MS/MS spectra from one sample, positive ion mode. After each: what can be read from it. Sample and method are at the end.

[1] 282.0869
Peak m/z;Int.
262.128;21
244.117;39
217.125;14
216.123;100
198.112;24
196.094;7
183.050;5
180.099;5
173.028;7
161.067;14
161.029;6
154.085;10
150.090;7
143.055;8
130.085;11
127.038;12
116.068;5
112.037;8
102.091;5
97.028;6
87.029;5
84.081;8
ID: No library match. No confident formula. Fragments with one fitting formula: 116.068 C5H10NO2+, 84.081 C5H10N+. It comes off at 18 s.

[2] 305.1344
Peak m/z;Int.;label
305.134;41;precursor
287.123;60;C12H19N2O6+
269.111;24;C12H17N2O5+
251.103;25;C12H15N2O4+
233.092;33;C12H13N2O3+
227.102;96;C10H15N2O4+
209.091;51;C10H13N2O3+
191.080;100;C10H11N2O2+
179.082;26;C9H11N2O2+
175.085;24;C10H11N2O+
173.072;22;
163.085;52;C9H11N2O+
162.076;35;C6H12NO4+
161.071;40;C9H9N2O+
149.070;62;C8H9N2O+
145.074;21;C9H9N2+
137.071;55;C7H9N2O+
130.049;24;C5H8NO3+
127.038;30;C6H7O3+
124.039;28;C6H6NO2+
123.054;42;C6H7N2O+
121.076;22;C7H9N2+
ID: [M+H]+ of C12H20N2O7; probably Deoxyfructosazine, OCC(O)C(O)Cc1cnc(C(O)C(O)C(O)CO)cn1 or a near isomer. Class: Diazines. Estimated probability 0.73. It comes off at 20 s.
Ranked candidates for C12H20N2O7 [M+H]+: Deoxyfructosazine, OCC(O)C(O)Cc1cnc(C(O)C(O)C(O)CO)cn1 (18%); OCC(O)C(O)Cc1cncc(C(O)C(O)C(O)CO)n1 (12%); something else (70%)

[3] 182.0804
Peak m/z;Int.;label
163.075;23;
155.060;9;
151.072;9;
147.041;11;C9H7O2+
146.070;12;
145.064;94;
136.075;93;C8H10NO+
135.082;11;
123.044;62;C7H7O2+
122.059;8;C7H8NO+
121.072;9;
119.048;84;C8H7O+
117.069;92;
116.059;12;
115.054;47;
112.038;11;C5H6NO2+
111.042;20;C6H7O2+
107.048;17;C7H7O+
105.069;16;C8H9+
105.042;15;
95.049;46;C6H7O+
91.053;100;C7H7+
ID: Tentatively Tyrosine, NC(Cc1ccc(O)cc1)C(=O)O or a related isomer (C9H11NO3, [M+H]+). Estimated probability 0.58. It comes off at 22 s.
Ranked candidates for C9H11NO3 [M+H]+: Tyrosine, NC(Cc1ccc(O)cc1)C(=O)O (49%); something else (51%)

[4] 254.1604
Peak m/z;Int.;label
254.160;11;precursor
197.128;14;C10H17N2O2+
196.115;9;
195.112;100;C10H15N2O2+
194.127;5;C10H16N3O+
169.132;10;C9H17N2O+
167.117;24;C9H15N2O+
125.070;16;C6H9N2O+
98.059;9;C5H8NO+
ID: Tentatively Verpacamide A, NC(N)=NCCCC1NC(=O)C2CCCN2C1=O or a related isomer (C11H19N5O2, [M+H]+). Estimated probability 0.63. It comes off at 24 s.
Ranked candidates for C11H19N5O2 [M+H]+: Verpacamide A, NC(N)=NCCCC1NC(=O)C2CCCN2C1=O (63%); something else (37%)

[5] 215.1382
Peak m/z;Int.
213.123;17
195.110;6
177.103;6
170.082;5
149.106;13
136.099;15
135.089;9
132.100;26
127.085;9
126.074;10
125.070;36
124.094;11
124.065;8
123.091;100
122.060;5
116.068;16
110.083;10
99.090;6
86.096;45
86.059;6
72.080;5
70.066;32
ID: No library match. Ranked ion formulas (unconfirmed): C10H19N2O3+ (score 0.51, explains 88%). Top candidate: [M+H]+ of C10H18N2O3. Assuming C10H19N2O3+: fragment formulas: 170.082 C8H12NO3+, 149.106 C9H13N2+, 135.089 C8H11N2+, 132.100 C6H14NO2+, 127.085 C6H11N2O+, 125.070 C6H9N2O+, 123.091 C7H11N2+, 122.060 C7H8NO+, 116.068 C5H10NO2+, 99.090 C5H11N2+, 86.096 C5H12N+, 86.059 C4H8NO+, 72.080 C4H10N+, 70.066 C4H8N+. Losses from the precursor: C5H7NO3 to 86.096. It comes off at 25 s.

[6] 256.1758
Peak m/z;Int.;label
256.177;11;precursor
254.161;11;
198.131;5;
197.128;55;C10H17N2O2+
196.115;13;
195.112;100;C10H15N2O2+
194.128;4;C10H16N3O+
169.133;34;C9H17N2O+
167.117;24;C9H15N2O+
152.105;10;C9H14NO+
127.086;7;C6H11N2O+
125.070;19;C6H9N2O+
124.999;4;
124.112;7;C8H14N+
98.060;15;C5H8NO+
ID: Ion formula probably C11H22N5O2+. Class: Carboxylic acids and derivatives. Estimated probability 0.67. It comes off at 26 s.
Ranked candidates for C11H21N5O2 [M+H]+: CC(C)C1NC(=O)C(CCCNC(=N)N)NC1=O (in silico) (16%); something else (84%)

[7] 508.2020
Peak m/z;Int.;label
167.089;12;
166.085;100;C9H12NO2+
149.059;7;C9H9O2+
131.048;5;C9H7O+
121.083;9;
120.080;100;C8H10N+
ID: Ion formula probably C21H34NO13+. This ion alone may not settle the call. Estimated probability 0.86. It comes off at 32 s.

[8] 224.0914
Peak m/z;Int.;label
181.096;7;
181.070;8;
178.085;20;C10H12NO2+
137.107;13;
134.096;4;C9H12N+
133.084;7;
132.080;76;C9H10N+
130.064;12;C9H8N+
121.083;9;
120.080;100;C8H10N+
119.072;7;
118.061;5;
117.055;8;C5H9O3+
108.045;7;C6H6NO+
105.069;16;C8H9+
105.046;5;
103.054;25;C8H7+
91.053;5;C7H7+
70.065;4;C4H8N+
ID: [M+H]+ of C11H13NO4; best candidate, uncertain: 2-[(2-hydroxyacetyl)amino]-3-phenylpropanoic acid, O=C(CO)NC(Cc1ccccc1)C(=O)O. Estimated probability 0.65. It comes off at 36 s.
Ranked candidates for C11H13NO4 [M+H]+: 2-[(2-hydroxyacetyl)amino]-3-phenylpropanoic acid, O=C(CO)NC(Cc1ccccc1)C(=O)O (65%); something else (35%)

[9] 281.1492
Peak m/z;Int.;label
266.137;15;
181.071;5;
161.107;7;C10H13N2+
137.077;7;
136.074;100;C8H10NO+
134.096;5;C9H12N+
119.048;16;C8H7O+
105.068;21;C8H9+
91.054;12;C7H7+
72.080;5;C4H10N+
ID: [M+H]+ of C14H20N2O4; probably Tyrosyl-Valine, CC(C)C(NC(=O)C(N)Cc1ccc(O)cc1)C(=O)O or a near isomer. Class: Carboxylic acids and derivatives. Estimated probability 0.85. It comes off at 39 s.
Ranked candidates for C14H20N2O4 [M+H]+: Tyrosyl-Valine, CC(C)C(NC(=O)C(N)Cc1ccc(O)cc1)C(=O)O (49%); Val-Tyr, CC(C)C(N)C(=O)NC(Cc1ccc(O)cc1)C(=O)O (4%); something else (47%)

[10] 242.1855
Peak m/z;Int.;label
242.187;9;precursor
225.158;42;C12H21N2O2+
197.164;26;C11H21N2O+
182.073;15;
181.071;100;
180.137;6;C11H18NO+
175.118;5;
170.105;6;
169.096;7;C8H13N2O2+
163.062;11;
152.143;24;C10H18N+
141.102;50;C7H13N2O+
138.064;14;
137.081;9;
113.106;30;C6H13N2+
113.034;9;C4H5N2O2+
112.074;17;C6H10NO+
110.071;5;C5H8N3+
86.095;10;C5H12N+
85.039;6;C3H5N2O+
84.080;12;C5H10N+
70.064;6;C4H8N+
ID: Ion formula probably C12H24N3O2+. Estimated probability 0.55. It comes off at 41 s.
Ranked candidates for C12H23N3O2 [M+H]+: 3-(4-aminobutyl)-6-(2-methylpropyl)piperazine-2,5-dione, CC(C)CC1NC(=O)C(CCCCN)NC1=O (14%); 3-(4-aminobutyl)-6-[(2S)-butan-2-yl]piperazine-2,5-dione, CCC(C)C1NC(=O)C(CCCCN)NC1=O (in silico) (9%); something else (77%)

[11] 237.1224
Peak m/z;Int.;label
192.099;16;C11H14NO2+
192.065;22;C10H10NO3+
181.071;60;
175.121;24;C11H15N2+
174.054;14;C10H8NO2+
164.071;19;C9H10NO2+
163.122;15;C10H15N2+
149.112;11;
148.110;100;C10H14N+
147.093;15;C9H11N2+
146.095;97;C10H12N+
138.064;14;
134.095;37;C9H12N+
133.086;13;
132.078;13;
130.065;15;C9H8N+
121.063;11;C8H9O+
120.081;42;C8H10N+
118.063;16;C8H8N+
108.044;29;C6H6NO+
105.070;13;C8H9+
103.054;15;C8H7+
ID: Ion formula probably C12H17N2O3+. This ion alone may not settle the call. Estimated probability 0.87. It comes off at 45 s.

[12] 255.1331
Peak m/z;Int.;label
191.117;5;C11H15N2O+
175.122;24;C11H15N2+
166.085;6;C9H12NO2+
163.123;7;C10H15N2+
160.077;4;C10H10NO+
158.096;14;C11H12N+
150.090;4;C9H12NO+
149.111;13;
148.111;100;C10H14N+
147.092;8;C9H11N2+
146.094;8;C10H12N+
134.095;9;C9H12N+
133.086;12;C6H13O3+
132.080;9;C9H10N+
127.040;6;C6H7O3+
122.059;5;C7H8NO+
120.080;28;C8H10N+
112.039;5;C5H6NO2+
96.080;4;C6H10N+
94.064;5;C6H8N+
84.080;9;C5H10N+
ID: Ion C12H19N2O4+, likely [M+H]+ of C12H18N2O4; structure open. Estimated probability 0.88. It comes off at 46 s.
Ranked candidates for C12H18N2O4 [M+H]+: pyrraline, NC(CCCCn1c(C=O)ccc1CO)C(=O)O (30%); something else (70%)

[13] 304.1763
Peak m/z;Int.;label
304.176;23;precursor
287.150;6;C15H19N4O2+
246.131;13;
245.128;100;C14H17N2O2+
218.136;7;
217.133;54;C13H17N2O+
200.106;19;C13H14NO+
175.087;12;C10H11N2O+
172.111;8;C12H14N+
147.043;5;C9H7O2+
120.080;15;C8H10N+
98.059;12;C5H8NO+
91.054;6;C7H7+
ID: [M+H]+ of C15H21N5O2; probably N=C(N)NCCCC1NC(=O)C(Cc2ccccc2)NC1=O or a near isomer. Class: Carboxylic acids and derivatives. Estimated probability 0.74. It comes off at 51 s.
Ranked candidates for C15H21N5O2 [M+H]+: N=C(N)NCCCC1NC(=O)C(Cc2ccccc2)NC1=O (74%); something else (26%)

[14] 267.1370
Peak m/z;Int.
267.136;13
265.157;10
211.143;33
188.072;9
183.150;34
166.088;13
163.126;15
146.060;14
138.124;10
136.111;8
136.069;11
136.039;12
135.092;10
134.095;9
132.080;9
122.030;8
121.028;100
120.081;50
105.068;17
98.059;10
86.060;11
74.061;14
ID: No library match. Ranked ion formulas (unconfirmed): C10H23N2O4S+ (score 0.16, explains 81%); C13H19N2O4+ (score 0.09, explains 79%). Fragments with one fitting formula: 86.060 C4H8NO+, 74.061 C3H8NO+. It comes off at 57 s.

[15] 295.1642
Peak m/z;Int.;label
295.163;7;precursor
293.149;10;
183.082;4;
182.079;6;C9H12NO3+
165.093;9;
165.053;4;C9H9O3+
164.092;100;C6H14NO4+
161.103;5;
146.096;7;C10H12N+
136.074;21;C8H10NO+
120.079;27;C8H10N+
114.087;5;
86.096;10;C5H12N+
ID: Tentatively H-Leu-Tyr-OH, CC(C)CC(N)C(=O)NC(Cc1ccc(O)cc1)C(=O)O or a related isomer (C15H22N2O4, [M+H]+). Class: Carboxylic acids and derivatives. Estimated probability 0.69. It comes off at 62 s.
Ranked candidates for C15H22N2O4 [M+H]+: H-Leu-Tyr-OH, CC(C)CC(N)C(=O)NC(Cc1ccc(O)cc1)C(=O)O (14%); Ile-Tyr, CCC(C)C(N)C(=O)NC(Cc1ccc(O)cc1)C(=O)O (8%); 2-(6-aminohexanoylamino)-3-(4-hydroxyphenyl)propanoic acid, NCCCCCC(=O)NC(Cc1ccc(O)cc1)C(=O)O (4%); something else (74%)

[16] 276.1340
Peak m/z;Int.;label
259.107;5;C14H15N2O3+
232.117;5;
231.113;21;C13H15N2O2+
186.090;13;C12H12NO+
163.036;4;
121.081;8;
120.080;100;C8H10N+
84.044;12;C4H6NO+
ID: Tentatively Cyclo(S-Phe-S-Gln), NC(=O)CCC1NC(=O)C(Cc2ccccc2)NC1=O or a related isomer (C14H17N3O3, [M+H]+). Class: Carboxylic acids and derivatives. Estimated probability 0.65. It comes off at 76 s.
Ranked candidates for C14H17N3O3 [M+H]+: Cyclo(S-Phe-S-Gln), NC(=O)CCC1NC(=O)C(Cc2ccccc2)NC1=O (65%); something else (35%)

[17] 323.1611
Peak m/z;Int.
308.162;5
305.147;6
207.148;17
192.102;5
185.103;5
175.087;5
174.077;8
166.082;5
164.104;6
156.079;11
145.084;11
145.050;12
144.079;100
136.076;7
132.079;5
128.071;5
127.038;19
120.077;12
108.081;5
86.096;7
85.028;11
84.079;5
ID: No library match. Ranked ion formulas (unconfirmed): C16H23N2O5+ (score 0.58, explains 100%). Top candidate: [M+H]+ of C16H22N2O5. Assuming C16H23N2O5+: fragments: 305.147 C16H21N2O4+, 207.148 C12H19N2O+, 192.102 C11H14NO2+, 175.087 C10H11N2O+, 174.077 C7H12NO4+, 156.079 C11H10N+, 145.050 C6H9O4+, 144.079 C10H10N+, 136.076 C8H10NO+, 132.079 C9H10N+, 128.071 C6H10NO2+, 127.038 C6H7O3+, 108.081 C7H10N+, 86.096 C5H12N+, 85.028 C4H5O2+, 84.079 C5H10N+. It comes off at 87 s.

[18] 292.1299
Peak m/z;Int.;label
234.121;6;C12H16N3O2+
207.107;5;
188.071;46;C11H10NO2+
186.090;8;C12H12NO+
170.058;5;C11H8NO+
165.054;5;C9H9O3+
164.073;6;
163.038;100;C9H7O3+
159.092;8;C10H11N2+
146.060;17;C9H8NO+
145.027;23;C9H5O2+
144.081;11;C10H10N+
139.041;5;
136.075;31;C8H10NO+
135.043;32;C8H7O2+
132.082;6;C9H10N+
130.067;5;
123.043;6;C7H7O2+
120.080;40;C8H10N+
117.030;5;C3H5N2O3+
107.045;5;C2H7N2O3+
95.050;7;C6H7O+
ID: Ion C14H18N3O4+, likely [M+H]+ of C14H17N3O4; structure open. Estimated probability 0.74. It comes off at 89 s.
Ranked candidates for C14H17N3O4 [M+H]+: NC(CO)C(=O)NC(Cc1c[nH]c2ccccc12)C(=O)O (18%); something else (82%)

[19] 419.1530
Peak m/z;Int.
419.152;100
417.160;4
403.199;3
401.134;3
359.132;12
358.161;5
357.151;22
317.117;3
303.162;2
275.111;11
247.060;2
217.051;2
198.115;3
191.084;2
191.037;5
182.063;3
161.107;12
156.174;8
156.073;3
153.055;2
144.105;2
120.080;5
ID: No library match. No confident formula. Losses from the precursor: C2H4O2 to 359.132. Fragments with one fitting formula: 156.174 C10H22N+. It comes off at 91 s.

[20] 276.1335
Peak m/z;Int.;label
274.125;10;
215.081;10;C12H11N2O2+
205.097;6;C11H13N2O2+
189.070;7;
188.070;100;C11H10NO2+
185.110;6;
184.075;7;C12H10NO+
170.059;14;C11H8NO+
169.074;9;C11H9N2+
159.092;24;C10H11N2+
149.076;5;
147.064;7;
146.059;58;C9H8NO+
145.083;4;
144.080;12;C10H10N+
139.041;5;
132.080;12;C9H10N+
131.068;10;
130.064;80;C9H8N+
120.082;11;C8H10N+
120.063;4;C4H10NO3+
118.063;7;C8H8N+
ID: Tentatively Alanyl-tryptophan, CC(N)C(=O)NC(Cc1c[nH]c2ccccc12)C(=O)O or a related isomer (C14H17N3O3, [M+H]+). Class: Carboxylic acids and derivatives. Estimated probability 0.68. It comes off at 99 s.
Ranked candidates for C14H17N3O3 [M+H]+: Alanyl-tryptophan, CC(N)C(=O)NC(Cc1c[nH]c2ccccc12)C(=O)O (68%); something else (32%)

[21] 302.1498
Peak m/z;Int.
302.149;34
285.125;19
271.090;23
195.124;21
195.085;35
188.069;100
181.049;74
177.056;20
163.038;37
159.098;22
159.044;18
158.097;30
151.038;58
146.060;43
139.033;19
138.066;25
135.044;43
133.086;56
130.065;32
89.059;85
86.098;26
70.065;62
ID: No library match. No confident formula. Fragments with one fitting formula: 89.059 C4H9O2+, 86.098 C5H12N+, 70.065 C4H8N+. It comes off at 129 s.

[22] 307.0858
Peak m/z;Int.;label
209.118;22;C12H17O3+
191.107;25;C9H19O2S+
177.139;11;
175.122;15;
173.095;9;
163.112;24;C11H15O+
153.052;8;C8H9O3+
149.095;97;C10H13O+
149.062;11;C6H13O2S+
147.082;10;C7H15OS+
145.101;51;C11H13+
137.059;8;C8H9O2+
131.085;100;C10H11+
129.070;10;C10H9+
121.101;21;C9H13+
121.065;21;C8H9O+
119.086;12;C9H11+
107.085;37;C8H11+
107.054;8;C4H11OS+
105.070;23;C8H9+
93.069;17;C7H9+
91.053;10;C7H7+
ID: Ion C12H19O7S+, likely [M+H]+ of C12H18O7S; structure open. Estimated probability 0.89. It comes off at 145 s.
Ranked candidates for C12H18O7S [M+H]+: Sulfo jasmonate, O=C(O)CC1CCC(=O)C1CC=CCCOS(=O)(=O)O (30%); CC(C=CCC1C(=O)CCC1CC(=O)O)OS(=O)(=O)O (13%); something else (57%)

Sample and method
Source given for the study: food metagenome
Acquired on: maXis
Extract: ethanol-water (19:1)
Material: Chocolate_syrup_thin_type
Setting: solid material, frozen
Method: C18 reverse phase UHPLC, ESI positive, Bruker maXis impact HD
Food category: food_source_plant
Dataset: GFOP - Food - Beverage - Data set 1
MassIVE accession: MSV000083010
